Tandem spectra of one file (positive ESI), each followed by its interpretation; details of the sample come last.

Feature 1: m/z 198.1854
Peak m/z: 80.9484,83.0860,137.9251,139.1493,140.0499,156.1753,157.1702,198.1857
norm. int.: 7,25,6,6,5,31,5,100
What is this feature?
Precursor loses C2H2O to 156.1753. Fragments with one fitting formula: 157.1702 C9H21N2+, 83.0860 C6H11+. Elutes at 14.5 min.

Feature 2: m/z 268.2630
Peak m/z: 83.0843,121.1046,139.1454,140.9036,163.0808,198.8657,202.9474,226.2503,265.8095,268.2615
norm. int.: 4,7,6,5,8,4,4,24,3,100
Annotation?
Best ion formula, uncertain: C17H34NO+. A better scan would help confirm this. Elutes at 14.6 min.

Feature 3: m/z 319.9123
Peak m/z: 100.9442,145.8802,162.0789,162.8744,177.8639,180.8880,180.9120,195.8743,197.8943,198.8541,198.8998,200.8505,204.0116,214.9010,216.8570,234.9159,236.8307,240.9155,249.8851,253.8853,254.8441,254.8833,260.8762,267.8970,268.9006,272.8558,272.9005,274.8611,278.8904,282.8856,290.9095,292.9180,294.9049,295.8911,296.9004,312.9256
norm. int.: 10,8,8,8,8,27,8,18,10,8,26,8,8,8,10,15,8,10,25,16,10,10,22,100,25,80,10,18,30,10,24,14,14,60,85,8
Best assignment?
Likely inorganic or metal-containing ion. (p = 0.65). Elutes at 15.0 min.

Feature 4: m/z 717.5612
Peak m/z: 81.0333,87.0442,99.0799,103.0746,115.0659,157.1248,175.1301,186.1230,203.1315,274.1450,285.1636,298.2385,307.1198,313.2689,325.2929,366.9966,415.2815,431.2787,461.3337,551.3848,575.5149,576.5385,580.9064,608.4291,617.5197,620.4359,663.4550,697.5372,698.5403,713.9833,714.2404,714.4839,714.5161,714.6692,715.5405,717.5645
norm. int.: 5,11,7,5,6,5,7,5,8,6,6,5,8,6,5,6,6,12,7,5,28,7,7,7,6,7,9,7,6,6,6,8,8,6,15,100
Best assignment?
Fragments with one fitting formula: 99.0799 C6H11O+, 87.0442 C4H7O2+, 81.0333 C5H5O+. Elutes at 14.1 min.

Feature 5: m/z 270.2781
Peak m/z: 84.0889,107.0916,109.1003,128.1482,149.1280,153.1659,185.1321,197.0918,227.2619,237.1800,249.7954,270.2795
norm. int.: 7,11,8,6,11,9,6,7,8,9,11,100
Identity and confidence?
Best ion formula, uncertain: C17H36NO+. A better scan would help confirm this. Elutes at 13.9 min.

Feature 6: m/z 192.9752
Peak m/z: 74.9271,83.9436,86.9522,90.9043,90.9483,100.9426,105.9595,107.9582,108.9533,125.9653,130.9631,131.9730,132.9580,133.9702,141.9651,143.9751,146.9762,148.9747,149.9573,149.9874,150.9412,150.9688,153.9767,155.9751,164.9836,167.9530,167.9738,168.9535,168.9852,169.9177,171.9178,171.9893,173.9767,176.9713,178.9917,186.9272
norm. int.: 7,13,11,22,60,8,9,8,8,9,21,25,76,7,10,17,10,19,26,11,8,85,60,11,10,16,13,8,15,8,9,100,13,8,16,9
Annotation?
Likely inorganic or metal-containing ion. (p = 0.65). Elutes at 15.0 min.

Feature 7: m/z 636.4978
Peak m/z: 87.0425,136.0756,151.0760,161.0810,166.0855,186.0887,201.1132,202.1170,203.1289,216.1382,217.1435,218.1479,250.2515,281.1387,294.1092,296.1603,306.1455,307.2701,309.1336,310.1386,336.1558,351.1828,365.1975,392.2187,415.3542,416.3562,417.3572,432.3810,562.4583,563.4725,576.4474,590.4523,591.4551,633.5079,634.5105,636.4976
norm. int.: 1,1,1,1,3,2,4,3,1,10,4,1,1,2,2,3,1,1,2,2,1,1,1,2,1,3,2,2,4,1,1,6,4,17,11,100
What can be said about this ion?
Fragments with one fitting formula: 161.0810 C7H13O4+, 136.0756 C8H10NO+. Elutes at 14.1 min.

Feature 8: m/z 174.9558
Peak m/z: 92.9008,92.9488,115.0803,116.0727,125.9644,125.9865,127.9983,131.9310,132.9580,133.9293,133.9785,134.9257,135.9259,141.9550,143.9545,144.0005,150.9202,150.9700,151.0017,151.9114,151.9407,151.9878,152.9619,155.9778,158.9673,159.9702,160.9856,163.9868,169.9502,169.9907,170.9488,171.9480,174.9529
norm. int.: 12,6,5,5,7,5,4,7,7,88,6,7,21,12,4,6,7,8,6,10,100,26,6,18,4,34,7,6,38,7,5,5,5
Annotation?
Likely inorganic or metal-containing ion. (p = 0.65). Elutes at 14.8 min.

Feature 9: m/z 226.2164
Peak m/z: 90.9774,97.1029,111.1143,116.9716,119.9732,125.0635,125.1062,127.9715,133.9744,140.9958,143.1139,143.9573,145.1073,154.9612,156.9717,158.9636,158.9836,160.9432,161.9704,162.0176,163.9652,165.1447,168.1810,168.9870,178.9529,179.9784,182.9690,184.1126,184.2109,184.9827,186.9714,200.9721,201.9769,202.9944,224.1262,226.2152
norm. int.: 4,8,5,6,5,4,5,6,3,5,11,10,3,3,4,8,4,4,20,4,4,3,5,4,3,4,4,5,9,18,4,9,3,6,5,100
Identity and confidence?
Best ion formula, uncertain: C14H28NO+. The call may need more than this one scan. Elutes at 14.7 min.

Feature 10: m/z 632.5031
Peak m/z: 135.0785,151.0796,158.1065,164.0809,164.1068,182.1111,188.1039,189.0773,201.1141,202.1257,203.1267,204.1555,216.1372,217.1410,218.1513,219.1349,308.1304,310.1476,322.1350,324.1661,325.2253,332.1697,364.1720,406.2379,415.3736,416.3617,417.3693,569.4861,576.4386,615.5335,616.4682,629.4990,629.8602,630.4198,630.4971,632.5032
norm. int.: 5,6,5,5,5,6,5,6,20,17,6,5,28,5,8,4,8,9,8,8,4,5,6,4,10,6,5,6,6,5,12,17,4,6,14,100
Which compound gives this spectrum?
Precursor loses C4H8 to 576.4386. Fragments with one fitting formula: 164.1068 C10H14NO+. Elutes at 14.1 min.

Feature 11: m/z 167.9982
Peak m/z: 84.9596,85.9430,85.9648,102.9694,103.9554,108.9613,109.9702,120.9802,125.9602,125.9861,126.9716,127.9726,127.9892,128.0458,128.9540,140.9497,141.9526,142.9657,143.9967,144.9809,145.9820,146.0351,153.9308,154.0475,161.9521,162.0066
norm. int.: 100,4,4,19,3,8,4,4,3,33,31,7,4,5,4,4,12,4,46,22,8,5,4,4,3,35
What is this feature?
Likely inorganic or metal-containing ion. (p = 0.80). Elutes at 14.8 min.

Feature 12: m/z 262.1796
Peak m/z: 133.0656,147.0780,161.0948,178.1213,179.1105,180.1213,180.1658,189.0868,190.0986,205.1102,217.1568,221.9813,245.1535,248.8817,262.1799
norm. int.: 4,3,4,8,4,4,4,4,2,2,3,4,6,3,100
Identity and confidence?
Best ion formula, uncertain: C16H24NO2+. Elutes at 13.9 min.

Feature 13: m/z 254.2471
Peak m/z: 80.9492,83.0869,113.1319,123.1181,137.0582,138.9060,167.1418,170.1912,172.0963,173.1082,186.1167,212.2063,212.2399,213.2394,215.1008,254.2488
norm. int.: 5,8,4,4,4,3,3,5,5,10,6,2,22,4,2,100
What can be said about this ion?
Best ion formula, uncertain: C16H32NO+. A better scan would help confirm this. Elutes at 14.6 min.

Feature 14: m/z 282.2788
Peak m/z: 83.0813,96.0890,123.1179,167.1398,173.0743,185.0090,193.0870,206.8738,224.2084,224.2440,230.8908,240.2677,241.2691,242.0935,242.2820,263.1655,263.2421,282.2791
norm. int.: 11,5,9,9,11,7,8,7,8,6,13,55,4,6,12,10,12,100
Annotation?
Ion C18H36NO+, likely [M+H]+ of C18H35NO; structure open. Elutes at 14.5 min.

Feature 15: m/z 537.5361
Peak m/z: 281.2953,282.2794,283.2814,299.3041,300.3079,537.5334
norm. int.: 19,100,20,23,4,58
label: C18H37N2+,C18H36NO+,-,C18H39N2O+,-,precursor
Which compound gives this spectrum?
[M+H]+ of C34H68N2O2; a weak lead is N-[2-(hexadecanoylamino)ethyl]hexadecanamide, CCCCCCCCCCCCCCCC(=O)NCCNC(=O)CCCCCCCCCCCCCCC or something close to it. (p = 0.68). Elutes at 14.4 min.
Ranked candidates for C34H68N2O2 [M+H]+: 0.68 N-[2-(hexadecanoylamino)ethyl]hexadecanamide, CCCCCCCCCCCCCCCC(=O)NCCNC(=O)CCCCCCCCCCCCCCC | 0.32 none of these

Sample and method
Organism or sample type: Mus musculus
MS platform: Bruker impact HD (Q-TOF)
Study design: Untargeted metabolomics of maternal and fetal samples from mice at embryonic day 15.5 in a maternal immune stimulation (MIA) pregnancy model.
Time: embryonic day 15.5
Title: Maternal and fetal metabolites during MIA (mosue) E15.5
